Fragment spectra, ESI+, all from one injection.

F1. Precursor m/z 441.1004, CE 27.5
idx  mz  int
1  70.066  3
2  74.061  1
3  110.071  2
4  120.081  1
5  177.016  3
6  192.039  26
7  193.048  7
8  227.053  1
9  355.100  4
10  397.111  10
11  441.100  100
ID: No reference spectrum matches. No formula scored well. Losses from the precursor: CO2 to 397.111, C3H2O3 to 355.100. Low-mass fragments fit 110.071 C5H8N3+.

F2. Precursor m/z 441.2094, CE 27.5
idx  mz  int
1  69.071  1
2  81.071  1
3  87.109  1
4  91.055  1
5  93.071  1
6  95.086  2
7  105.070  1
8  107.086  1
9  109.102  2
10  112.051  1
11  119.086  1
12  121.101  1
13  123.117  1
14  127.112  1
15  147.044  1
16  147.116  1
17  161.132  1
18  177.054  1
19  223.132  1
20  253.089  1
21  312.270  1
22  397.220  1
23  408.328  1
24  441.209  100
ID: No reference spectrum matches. No formula scored well. Losses from the precursor: CO2 to 397.220. Low-mass fragments fit 127.112 C8H15O+, 123.117 C9H15+, 121.101 C9H13+, 119.086 C9H11+, 112.051 C4H6N3O+, 109.102 C8H13+, 107.086 C8H11+, 105.070 C8H9+, 95.086 C7H11+, 93.071 C7H9+, 91.055 C7H7+. Possible markers: 91.055 (benzyl or tropylium).

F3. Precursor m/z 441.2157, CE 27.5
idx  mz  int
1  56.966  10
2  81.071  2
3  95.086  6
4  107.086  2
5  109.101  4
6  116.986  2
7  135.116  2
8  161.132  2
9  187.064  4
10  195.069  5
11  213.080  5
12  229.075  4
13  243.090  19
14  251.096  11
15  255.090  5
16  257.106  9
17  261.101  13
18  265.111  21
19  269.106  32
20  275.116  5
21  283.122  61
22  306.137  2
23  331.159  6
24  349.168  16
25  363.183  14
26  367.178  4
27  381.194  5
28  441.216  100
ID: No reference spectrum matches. No formula scored well. Low-mass fragments fit 109.101 C8H13+, 95.086 C7H11+.

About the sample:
Species named by the depositors: Astragalus membranaceus
Mass spectrometer: Q Exactive
Study: Reference metabolome of Astragalus membranaceus, several tissues, redundant spectra removed
